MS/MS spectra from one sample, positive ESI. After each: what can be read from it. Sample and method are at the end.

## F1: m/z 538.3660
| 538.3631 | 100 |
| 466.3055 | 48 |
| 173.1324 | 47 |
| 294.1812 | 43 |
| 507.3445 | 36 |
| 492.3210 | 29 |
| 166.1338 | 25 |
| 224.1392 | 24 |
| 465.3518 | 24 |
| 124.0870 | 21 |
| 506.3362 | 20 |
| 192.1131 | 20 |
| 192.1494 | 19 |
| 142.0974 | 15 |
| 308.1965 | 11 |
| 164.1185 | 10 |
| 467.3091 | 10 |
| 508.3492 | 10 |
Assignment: Small ions: 173.1324 C13H17+, 166.1338 C9H16N3+, 164.1185 C9H14N3+, 142.0974 C6H12N3O+, 124.0870 C6H10N3+. No confident formula. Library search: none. Observed at 5.5 min.

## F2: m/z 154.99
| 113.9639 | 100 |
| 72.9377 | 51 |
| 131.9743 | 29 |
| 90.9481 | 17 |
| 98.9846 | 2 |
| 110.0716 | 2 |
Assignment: Reads as inorganic or metal-containing ion. Observed at 5.6 min.

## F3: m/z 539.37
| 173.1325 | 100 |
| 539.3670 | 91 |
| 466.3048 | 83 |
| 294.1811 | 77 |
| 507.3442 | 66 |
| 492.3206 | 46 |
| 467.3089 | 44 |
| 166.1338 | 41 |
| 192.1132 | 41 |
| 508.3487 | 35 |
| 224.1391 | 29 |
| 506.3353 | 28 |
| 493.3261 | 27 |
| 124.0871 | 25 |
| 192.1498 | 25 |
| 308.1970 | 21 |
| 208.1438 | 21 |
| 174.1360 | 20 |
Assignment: Small ions: 173.1325 C13H17+, 166.1338 C9H16N3+, 124.0871 C6H10N3+. No confident formula. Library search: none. Observed at 5.6 min.

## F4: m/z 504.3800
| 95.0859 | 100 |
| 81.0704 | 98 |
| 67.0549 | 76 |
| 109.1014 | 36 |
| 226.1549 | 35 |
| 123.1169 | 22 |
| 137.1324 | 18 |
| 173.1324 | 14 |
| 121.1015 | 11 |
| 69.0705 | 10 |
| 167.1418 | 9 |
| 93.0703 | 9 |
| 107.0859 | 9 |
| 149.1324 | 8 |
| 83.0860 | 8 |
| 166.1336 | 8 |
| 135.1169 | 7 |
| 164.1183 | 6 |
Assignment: Small ions: 173.1324 C13H17+, 166.1336 C9H16N3+, 164.1183 C9H14N3+, 149.1324 C11H17+, 137.1324 C10H17+, 135.1169 C10H15+, 123.1169 C9H15+, 121.1015 C9H13+, 109.1014 C8H13+, 107.0859 C8H11+, 95.0859 C7H11+, 93.0703 C7H9+, 83.0860 C6H11+, 81.0704 C6H9+, 69.0705 C5H9+, 67.0549 C5H7+. No confident formula. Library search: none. Observed at 5.6 min.

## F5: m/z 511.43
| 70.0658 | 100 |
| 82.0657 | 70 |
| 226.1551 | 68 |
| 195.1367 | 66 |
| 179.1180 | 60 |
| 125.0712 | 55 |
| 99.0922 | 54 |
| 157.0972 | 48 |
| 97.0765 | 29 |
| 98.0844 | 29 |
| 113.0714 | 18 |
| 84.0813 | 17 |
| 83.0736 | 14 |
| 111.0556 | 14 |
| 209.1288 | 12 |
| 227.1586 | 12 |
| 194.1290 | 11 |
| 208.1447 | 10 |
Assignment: Small ions: 125.0712 C6H9N2O+, 113.0714 C5H9N2O+, 111.0556 C5H7N2O+, 99.0922 C5H11N2+, 97.0765 C5H9N2+, 84.0813 C5H10N+, 82.0657 C5H8N+, 70.0658 C4H8N+. No confident formula. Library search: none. Observed at 5.6 min.

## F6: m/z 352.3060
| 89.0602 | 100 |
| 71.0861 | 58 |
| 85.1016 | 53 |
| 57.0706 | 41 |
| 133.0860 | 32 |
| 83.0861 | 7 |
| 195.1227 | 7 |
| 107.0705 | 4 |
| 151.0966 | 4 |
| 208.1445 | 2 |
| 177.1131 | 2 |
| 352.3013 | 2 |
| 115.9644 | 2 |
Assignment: Small ions: 133.0860 C6H13O3+, 89.0602 C4H9O2+, 85.1016 C6H13+, 83.0861 C6H11+, 71.0861 C5H11+, 57.0706 C4H9+. No confident formula. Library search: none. Observed at 5.6 min.

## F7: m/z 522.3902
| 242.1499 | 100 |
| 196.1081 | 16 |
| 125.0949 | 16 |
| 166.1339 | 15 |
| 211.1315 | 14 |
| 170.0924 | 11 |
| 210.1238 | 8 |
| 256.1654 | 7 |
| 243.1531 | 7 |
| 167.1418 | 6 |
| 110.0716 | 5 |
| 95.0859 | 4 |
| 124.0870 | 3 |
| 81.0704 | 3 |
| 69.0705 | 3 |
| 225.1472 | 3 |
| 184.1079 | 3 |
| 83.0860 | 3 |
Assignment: Small ions: 170.0924 C7H12N3O2+, 166.1339 C9H16N3+. No confident formula. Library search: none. Observed at 5.6 min.

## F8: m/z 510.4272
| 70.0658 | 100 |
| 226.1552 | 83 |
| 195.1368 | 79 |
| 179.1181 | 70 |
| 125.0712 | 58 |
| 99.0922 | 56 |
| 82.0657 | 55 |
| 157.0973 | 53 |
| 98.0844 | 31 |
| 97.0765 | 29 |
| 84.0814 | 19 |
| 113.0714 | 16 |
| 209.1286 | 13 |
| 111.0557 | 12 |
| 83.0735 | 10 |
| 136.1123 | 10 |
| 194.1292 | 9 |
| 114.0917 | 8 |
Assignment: Small ions: 157.0973 C7H13N2O2+, 136.1123 C9H14N+, 125.0712 C6H9N2O+, 114.0917 C6H12NO+, 113.0714 C5H9N2O+, 111.0557 C5H7N2O+, 99.0922 C5H11N2+, 97.0765 C5H9N2+, 84.0814 C5H10N+, 82.0657 C5H8N+, 70.0658 C4H8N+. No confident formula. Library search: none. Observed at 5.6 min.

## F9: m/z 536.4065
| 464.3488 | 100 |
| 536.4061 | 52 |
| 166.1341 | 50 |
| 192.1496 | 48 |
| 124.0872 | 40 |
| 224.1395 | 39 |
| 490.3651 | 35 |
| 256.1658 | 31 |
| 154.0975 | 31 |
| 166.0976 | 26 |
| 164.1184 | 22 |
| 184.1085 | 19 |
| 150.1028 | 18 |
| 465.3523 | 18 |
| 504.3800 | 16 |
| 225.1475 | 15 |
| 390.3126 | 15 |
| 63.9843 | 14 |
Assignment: Small ions: 166.1341 C9H16N3+, 166.0976 C8H12N3O+, 164.1184 C9H14N3+, 154.0975 C7H12N3O+, 150.1028 C8H12N3+, 124.0872 C6H10N3+. No confident formula. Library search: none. Observed at 5.6 min.

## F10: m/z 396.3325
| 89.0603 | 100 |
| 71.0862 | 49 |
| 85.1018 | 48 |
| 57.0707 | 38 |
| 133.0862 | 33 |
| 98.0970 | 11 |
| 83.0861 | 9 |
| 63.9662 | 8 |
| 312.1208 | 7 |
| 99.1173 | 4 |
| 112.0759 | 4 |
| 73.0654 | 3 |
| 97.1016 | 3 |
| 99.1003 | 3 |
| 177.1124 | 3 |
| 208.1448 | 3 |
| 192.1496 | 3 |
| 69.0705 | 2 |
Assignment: Small ions: 133.0862 C6H13O3+, 98.0970 C6H12N+, 89.0603 C4H9O2+, 85.1018 C6H13+, 83.0861 C6H11+, 71.0862 C5H11+, 57.0707 C4H9+. No confident formula. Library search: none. Observed at 5.6 min.

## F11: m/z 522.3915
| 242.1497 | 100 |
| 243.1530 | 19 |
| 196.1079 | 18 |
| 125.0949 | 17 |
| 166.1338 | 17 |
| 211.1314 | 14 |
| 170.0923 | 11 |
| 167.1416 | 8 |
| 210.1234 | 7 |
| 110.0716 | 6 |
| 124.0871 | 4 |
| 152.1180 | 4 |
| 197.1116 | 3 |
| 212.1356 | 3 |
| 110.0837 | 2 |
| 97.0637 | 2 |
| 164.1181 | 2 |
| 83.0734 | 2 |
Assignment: Small ions: 170.0923 C7H12N3O2+, 166.1338 C9H16N3+, 110.0716 C5H8N3+. No confident formula. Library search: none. Observed at 5.6 min.

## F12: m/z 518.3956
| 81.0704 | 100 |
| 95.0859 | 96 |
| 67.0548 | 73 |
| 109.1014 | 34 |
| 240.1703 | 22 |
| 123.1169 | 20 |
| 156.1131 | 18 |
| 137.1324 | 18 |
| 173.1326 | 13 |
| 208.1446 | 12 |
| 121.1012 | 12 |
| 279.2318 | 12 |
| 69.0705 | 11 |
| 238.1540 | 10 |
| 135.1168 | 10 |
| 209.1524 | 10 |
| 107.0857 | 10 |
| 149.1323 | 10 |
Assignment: Small ions: 173.1326 C13H17+, 156.1131 C7H14N3O+, 149.1323 C11H17+, 137.1324 C10H17+, 135.1168 C10H15+, 123.1169 C9H15+, 121.1012 C9H13+, 109.1014 C8H13+, 107.0857 C8H11+, 95.0859 C7H11+, 81.0704 C6H9+, 69.0705 C5H9+, 67.0548 C5H7+. No confident formula. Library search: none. Observed at 5.6 min.

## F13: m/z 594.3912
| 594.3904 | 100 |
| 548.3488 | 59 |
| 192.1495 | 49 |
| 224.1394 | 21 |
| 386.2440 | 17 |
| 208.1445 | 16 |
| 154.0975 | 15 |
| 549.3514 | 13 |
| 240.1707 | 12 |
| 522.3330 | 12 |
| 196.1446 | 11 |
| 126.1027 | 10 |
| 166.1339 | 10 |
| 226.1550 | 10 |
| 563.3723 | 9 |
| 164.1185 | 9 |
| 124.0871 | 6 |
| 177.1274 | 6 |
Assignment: Small ions: 166.1339 C9H16N3+, 164.1185 C9H14N3+, 154.0975 C7H12N3O+, 126.1027 C6H12N3+, 124.0871 C6H10N3+. No confident formula. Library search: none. Observed at 5.6 min.

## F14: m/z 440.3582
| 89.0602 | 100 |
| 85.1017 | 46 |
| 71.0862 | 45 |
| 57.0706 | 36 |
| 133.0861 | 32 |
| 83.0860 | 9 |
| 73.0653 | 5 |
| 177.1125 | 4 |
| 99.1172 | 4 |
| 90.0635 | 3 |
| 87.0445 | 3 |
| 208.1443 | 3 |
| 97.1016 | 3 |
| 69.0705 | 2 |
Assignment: Small ions: 133.0861 C6H13O3+, 89.0602 C4H9O2+, 85.1017 C6H13+, 83.0860 C6H11+, 71.0862 C5H11+, 57.0706 C4H9+. No confident formula. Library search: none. Observed at 5.6 min.

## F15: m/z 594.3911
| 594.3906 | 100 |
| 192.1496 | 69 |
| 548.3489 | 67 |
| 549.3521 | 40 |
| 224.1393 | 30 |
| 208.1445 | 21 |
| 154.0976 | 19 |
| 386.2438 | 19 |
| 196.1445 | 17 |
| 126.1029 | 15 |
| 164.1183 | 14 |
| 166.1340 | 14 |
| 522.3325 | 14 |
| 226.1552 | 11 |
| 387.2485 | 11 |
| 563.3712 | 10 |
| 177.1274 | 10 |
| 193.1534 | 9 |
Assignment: Small ions: 166.1340 C9H16N3+, 164.1183 C9H14N3+, 154.0976 C7H12N3O+, 126.1029 C6H12N3+. No confident formula. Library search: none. Observed at 5.6 min.

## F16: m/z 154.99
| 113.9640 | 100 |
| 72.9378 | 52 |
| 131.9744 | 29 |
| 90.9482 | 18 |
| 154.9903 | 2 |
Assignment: Reads as inorganic or metal-containing ion. Observed at 5.6 min.

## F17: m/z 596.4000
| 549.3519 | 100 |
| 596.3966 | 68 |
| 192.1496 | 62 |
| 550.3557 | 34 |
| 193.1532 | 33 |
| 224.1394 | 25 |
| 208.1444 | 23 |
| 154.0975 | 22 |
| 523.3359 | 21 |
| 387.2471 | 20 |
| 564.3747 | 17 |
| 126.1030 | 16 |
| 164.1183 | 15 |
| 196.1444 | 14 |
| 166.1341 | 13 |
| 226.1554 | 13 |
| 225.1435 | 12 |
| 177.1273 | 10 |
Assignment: Small ions: 166.1341 C9H16N3+, 164.1183 C9H14N3+, 154.0975 C7H12N3O+. No confident formula. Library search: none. Observed at 5.6 min.

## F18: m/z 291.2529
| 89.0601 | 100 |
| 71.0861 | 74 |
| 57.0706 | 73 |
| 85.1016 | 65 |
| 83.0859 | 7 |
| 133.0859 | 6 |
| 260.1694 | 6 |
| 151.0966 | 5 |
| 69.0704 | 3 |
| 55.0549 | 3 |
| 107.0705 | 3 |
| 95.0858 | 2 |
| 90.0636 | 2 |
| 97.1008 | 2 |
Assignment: Small ions: 89.0601 C4H9O2+, 85.1016 C6H13+, 83.0859 C6H11+, 71.0861 C5H11+, 57.0706 C4H9+. No confident formula. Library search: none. Observed at 5.6 min.

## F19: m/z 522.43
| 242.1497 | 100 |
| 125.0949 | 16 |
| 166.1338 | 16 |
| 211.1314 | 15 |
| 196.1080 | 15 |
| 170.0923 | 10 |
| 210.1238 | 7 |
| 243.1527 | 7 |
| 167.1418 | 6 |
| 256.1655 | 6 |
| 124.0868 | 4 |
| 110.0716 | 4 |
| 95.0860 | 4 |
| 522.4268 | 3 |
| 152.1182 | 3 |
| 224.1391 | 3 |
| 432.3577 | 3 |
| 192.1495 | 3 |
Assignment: Small ions: 170.0923 C7H12N3O2+, 166.1338 C9H16N3+. No confident formula. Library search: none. Observed at 5.6 min.

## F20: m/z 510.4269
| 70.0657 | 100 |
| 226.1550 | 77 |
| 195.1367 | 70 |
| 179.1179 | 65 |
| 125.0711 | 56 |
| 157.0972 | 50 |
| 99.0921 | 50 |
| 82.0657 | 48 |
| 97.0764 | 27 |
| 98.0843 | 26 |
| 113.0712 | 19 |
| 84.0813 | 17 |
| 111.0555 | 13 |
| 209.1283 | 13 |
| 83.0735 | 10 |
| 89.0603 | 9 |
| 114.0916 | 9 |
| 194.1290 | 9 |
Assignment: Small ions: 125.0711 C6H9N2O+, 114.0916 C6H12NO+, 113.0712 C5H9N2O+, 111.0555 C5H7N2O+, 99.0921 C5H11N2+, 97.0764 C5H9N2+, 89.0603 C4H9O2+, 84.0813 C5H10N+, 82.0657 C5H8N+, 70.0657 C4H8N+. No confident formula. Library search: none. Observed at 5.6 min.

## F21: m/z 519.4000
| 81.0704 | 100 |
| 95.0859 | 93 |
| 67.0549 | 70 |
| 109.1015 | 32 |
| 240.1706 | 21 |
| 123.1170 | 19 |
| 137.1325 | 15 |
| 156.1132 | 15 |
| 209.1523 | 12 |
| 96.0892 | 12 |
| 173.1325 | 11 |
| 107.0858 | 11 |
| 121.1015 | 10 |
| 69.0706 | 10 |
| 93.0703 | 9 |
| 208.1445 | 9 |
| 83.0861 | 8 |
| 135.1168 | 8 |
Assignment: Small ions: 173.1325 C13H17+, 156.1132 C7H14N3O+, 137.1325 C10H17+, 135.1168 C10H15+, 123.1170 C9H15+, 121.1015 C9H13+, 109.1015 C8H13+, 107.0858 C8H11+, 95.0859 C7H11+, 93.0703 C7H9+, 83.0861 C6H11+, 81.0704 C6H9+, 69.0706 C5H9+, 67.0549 C5H7+. No confident formula. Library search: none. Observed at 5.6 min.

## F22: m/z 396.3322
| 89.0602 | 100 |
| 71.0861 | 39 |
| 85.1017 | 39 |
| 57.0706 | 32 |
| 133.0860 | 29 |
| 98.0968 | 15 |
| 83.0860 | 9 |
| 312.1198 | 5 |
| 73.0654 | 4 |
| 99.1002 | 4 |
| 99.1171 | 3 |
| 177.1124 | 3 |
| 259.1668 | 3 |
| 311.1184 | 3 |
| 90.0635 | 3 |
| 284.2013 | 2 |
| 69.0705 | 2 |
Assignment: Small ions: 98.0968 C6H12N+, 89.0602 C4H9O2+, 85.1017 C6H13+, 83.0860 C6H11+, 71.0861 C5H11+, 57.0706 C4H9+. No confident formula. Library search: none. Observed at 5.6 min.

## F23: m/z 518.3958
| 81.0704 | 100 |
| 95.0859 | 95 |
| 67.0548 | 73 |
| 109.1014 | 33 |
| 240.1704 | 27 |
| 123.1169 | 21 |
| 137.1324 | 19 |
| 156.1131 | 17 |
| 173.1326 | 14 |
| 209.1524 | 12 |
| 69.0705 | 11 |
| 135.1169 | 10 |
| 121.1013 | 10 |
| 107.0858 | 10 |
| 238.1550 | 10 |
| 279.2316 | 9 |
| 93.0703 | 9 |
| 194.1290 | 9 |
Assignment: Small ions: 173.1326 C13H17+, 156.1131 C7H14N3O+, 137.1324 C10H17+, 135.1169 C10H15+, 123.1169 C9H15+, 121.1013 C9H13+, 109.1014 C8H13+, 107.0858 C8H11+, 95.0859 C7H11+, 93.0703 C7H9+, 81.0704 C6H9+, 69.0705 C5H9+, 67.0548 C5H7+. No confident formula. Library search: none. Observed at 5.7 min.

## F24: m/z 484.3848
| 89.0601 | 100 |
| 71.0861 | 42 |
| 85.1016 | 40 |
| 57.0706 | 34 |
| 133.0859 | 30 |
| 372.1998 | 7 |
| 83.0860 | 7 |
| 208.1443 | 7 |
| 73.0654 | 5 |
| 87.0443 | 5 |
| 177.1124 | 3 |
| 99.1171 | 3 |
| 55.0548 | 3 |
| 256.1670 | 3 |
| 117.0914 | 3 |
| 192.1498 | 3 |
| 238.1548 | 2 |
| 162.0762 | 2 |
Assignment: Small ions: 89.0601 C4H9O2+, 85.1016 C6H13+, 83.0860 C6H11+, 73.0654 C4H9O+, 71.0861 C5H11+, 57.0706 C4H9+. No confident formula. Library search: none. Observed at 5.7 min.

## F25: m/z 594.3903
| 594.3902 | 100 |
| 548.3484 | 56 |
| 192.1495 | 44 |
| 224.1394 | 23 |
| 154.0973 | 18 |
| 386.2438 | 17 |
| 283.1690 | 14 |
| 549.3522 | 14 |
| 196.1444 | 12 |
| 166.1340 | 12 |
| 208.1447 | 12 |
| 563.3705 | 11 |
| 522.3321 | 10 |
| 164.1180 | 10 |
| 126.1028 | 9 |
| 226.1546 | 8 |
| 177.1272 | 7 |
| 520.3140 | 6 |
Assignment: Small ions: 166.1340 C9H16N3+, 164.1180 C9H14N3+, 154.0973 C7H12N3O+, 126.1028 C6H12N3+. No confident formula. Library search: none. Observed at 5.7 min.

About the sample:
Source: Euphorbiaceae
Mass spectrometer: Q-Exactive Plus
Preparation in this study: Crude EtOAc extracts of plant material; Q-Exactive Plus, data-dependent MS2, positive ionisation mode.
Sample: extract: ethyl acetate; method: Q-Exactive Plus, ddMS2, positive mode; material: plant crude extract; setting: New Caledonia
Dataset: New Caledonian Euphorbiaceae part1
